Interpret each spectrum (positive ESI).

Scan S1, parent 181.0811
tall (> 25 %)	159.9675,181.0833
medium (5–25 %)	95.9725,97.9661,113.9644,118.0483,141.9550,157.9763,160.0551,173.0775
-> No confident formula. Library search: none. RT = 1.0 min

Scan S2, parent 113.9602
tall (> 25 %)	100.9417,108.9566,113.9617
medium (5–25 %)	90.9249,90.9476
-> Reads as inorganic or metal-containing ion. Estimated probability 0.65. RT = 1.7 min

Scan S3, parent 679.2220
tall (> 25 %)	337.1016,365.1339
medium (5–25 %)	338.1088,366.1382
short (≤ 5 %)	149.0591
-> Candidate ion formulas, none certain: C32H39O16+ (score 0.84, explains 70%). The first would be C32H38O16 as [M+H]+. Assuming C32H39O16+: main product ions: 365.1339 C29H17+, 149.0591 C9H9O2+. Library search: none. RT = 1.7 min

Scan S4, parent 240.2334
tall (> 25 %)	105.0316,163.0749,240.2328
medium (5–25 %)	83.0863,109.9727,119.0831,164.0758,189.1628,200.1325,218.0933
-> Best ion formula, uncertain: C15H30NO+. May be an in-source fragment. Much of the strong signal is not assigned to this ion. RT = 4.5 min

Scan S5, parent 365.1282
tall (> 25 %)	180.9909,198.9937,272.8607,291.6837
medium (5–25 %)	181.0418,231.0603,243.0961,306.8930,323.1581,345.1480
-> No confident formula. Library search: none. RT = 5.1 min

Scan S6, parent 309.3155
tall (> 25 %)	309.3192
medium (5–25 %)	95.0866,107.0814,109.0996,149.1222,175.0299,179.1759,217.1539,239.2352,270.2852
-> By mass alone: 107.0814 C3H11N2O2+. No confident formula. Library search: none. RT = 8.1 min

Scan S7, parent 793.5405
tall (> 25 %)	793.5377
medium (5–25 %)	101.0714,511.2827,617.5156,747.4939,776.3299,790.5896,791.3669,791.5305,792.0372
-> By mass alone: 101.0714 C4H9N2O+. No confident formula. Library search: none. RT = 9.9 min

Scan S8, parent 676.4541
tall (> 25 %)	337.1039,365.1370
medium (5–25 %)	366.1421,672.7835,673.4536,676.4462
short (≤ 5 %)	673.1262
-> Candidate ion formulas, none certain: C35H67NO9P+ (score 0.51, explains 61%). The first would be C35H66NO9P as [M+H]+. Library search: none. RT = 10.1 min

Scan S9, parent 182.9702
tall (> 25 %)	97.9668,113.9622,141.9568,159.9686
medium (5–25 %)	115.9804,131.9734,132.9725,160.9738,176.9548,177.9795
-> Reads as inorganic or metal-containing ion. Estimated probability 0.80. RT = 11.9 min

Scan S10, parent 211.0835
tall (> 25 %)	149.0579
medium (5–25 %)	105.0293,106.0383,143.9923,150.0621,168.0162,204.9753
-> Candidate ion formulas, none certain: C8H11N4O3+ (score 0.08, explains 36%). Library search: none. RT = 12.4 min

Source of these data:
Sample origin: Homo sapiens
Mass spectrometer: maXis
Preparation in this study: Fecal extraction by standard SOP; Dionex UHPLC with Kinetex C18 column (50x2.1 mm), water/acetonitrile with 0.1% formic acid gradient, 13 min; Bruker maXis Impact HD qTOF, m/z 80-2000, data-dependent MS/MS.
Material: feces
Project: Danone fermentation study
